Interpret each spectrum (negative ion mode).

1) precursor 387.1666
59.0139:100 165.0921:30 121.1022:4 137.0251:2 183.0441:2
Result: C18H27O9-; most likely C18H28O9 as [M-H]-. No structure assigned. (p = 0.78). Energy setting: 27.5.
Peak formulas, by exact mass: 165.0921 C10H13O2- | 121.1022 C9H13- | 59.0139 C2H3O2-

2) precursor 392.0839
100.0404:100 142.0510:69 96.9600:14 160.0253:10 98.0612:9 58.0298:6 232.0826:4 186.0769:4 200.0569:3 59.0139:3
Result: Formula candidates: C14H18NO12-, score 0.78; C15H22NO7S2-, score 0.21. The first would be C14H19NO12 as [M-H]-. If C14H18NO12-: fragments: 232.0826 C9H14NO6-, 160.0253 C5H6NO5-, 142.0510 C6H8NO3-, 100.0404 C4H6NO2-, 98.0612 C5H8NO-, 58.0298 C2H4NO-. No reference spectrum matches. Energy setting: 27.5.

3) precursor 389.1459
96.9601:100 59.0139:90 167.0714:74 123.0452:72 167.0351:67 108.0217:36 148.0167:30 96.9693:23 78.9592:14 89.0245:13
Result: Tentative composition C17H25O10-. (p = 0.88). Energy setting: 27.5.
Peak formulas, by exact mass: 167.0714 C9H11O3- | 167.0351 C8H7O4- | 123.0452 C7H7O2- | 108.0217 C6H4O2-• | 89.0245 C3H5O3- | 59.0139 C2H3O2-

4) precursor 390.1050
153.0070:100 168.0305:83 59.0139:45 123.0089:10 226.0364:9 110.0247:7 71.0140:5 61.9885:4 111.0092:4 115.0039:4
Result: Formula candidates: C15H20NO11-, score 0.70; C16H24NO6S2-, score 0.15. The first would be C15H21NO11 as [M-H]-. If C15H20NO11-: fragments: 226.0364 C9H8NO6-, 168.0305 C7H6NO4-, 115.0039 C4H3O4-, 111.0092 C5H3O3-, 110.0247 C5H4NO2-, 71.0140 C3H3O2-, 59.0139 C2H3O2-. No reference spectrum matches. Energy setting: 27.5.

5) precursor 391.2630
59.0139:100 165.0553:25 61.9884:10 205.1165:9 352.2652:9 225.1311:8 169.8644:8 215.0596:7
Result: Low-mass fragments fit 59.0139 C2H3O2-. Formula candidates: C19H39N2O4S-, score 0.12. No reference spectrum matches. Energy setting: 27.5.

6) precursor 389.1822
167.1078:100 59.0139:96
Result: Tentative composition C18H29O9-. (p = 0.83). Energy setting: 27.5.
Peak formulas, by exact mass: 167.1078 C10H15O2- | 59.0139 C2H3O2-

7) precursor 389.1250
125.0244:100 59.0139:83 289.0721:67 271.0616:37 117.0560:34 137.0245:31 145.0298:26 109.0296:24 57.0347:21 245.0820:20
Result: C20H21O8-; most likely C20H22O8 as [M-H]-. No structure assigned. (p = 0.83). Energy setting: 27.5.
Peak formulas, by exact mass: 289.0721 C15H13O6- | 271.0616 C15H11O5- | 245.0820 C14H13O4- | 145.0298 C9H5O2- | 137.0245 C7H5O3- | 125.0244 C6H5O3- | 117.0560 C5H9O3- | 109.0296 C6H5O2- | 59.0139 C2H3O2- | 57.0347 C3H5O-
Ranked candidates for C20H22O8 [M-H]-: CC(C)(C)OC(=O)OC1Cc2c(O)cc(O)cc2OC1c1ccc(O)c(O)c1: 0.18 | CC(C)COC(=O)OC1Cc2c(O)cc(O)cc2OC1c1ccc(O)c(O)c1: 0.13 | CC(C)(C)OC(=O)Oc1cc(C2Oc3cc(O)cc(O)c3CC2O)ccc1O: 0.12 | something else: 0.57

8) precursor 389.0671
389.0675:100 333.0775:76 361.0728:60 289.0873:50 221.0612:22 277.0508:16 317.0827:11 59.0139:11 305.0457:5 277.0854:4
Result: Tentative composition C22H13O7-. (p = 0.79). Energy setting: 27.5.
Peak formulas, by exact mass: 389.0675 precursor | 361.0728 C21H13O6- loss of CO | 333.0775 C20H13O5- loss of C2O2 | 317.0827 C20H13O4- loss of C2O3 | 289.0873 C19H13O3- loss of C3O4 | 277.0508 C17H9O4- | 221.0612 C15H9O2- | 59.0139 C2H3O2-
Ranked candidates for C22H14O7 [M-H]-: O=C1C(=O)C(c2ccc(O)cc2)=C2OC3(C=CCO3)OC2=C1c1ccc(O)cc1: 0.25 | something else: 0.75

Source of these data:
Organism listed for the study: Cercis glabra
Acquired on: Q Exactive
Dataset: Reference metabolome of Cercis glabra, several tissues, redundant spectra removed
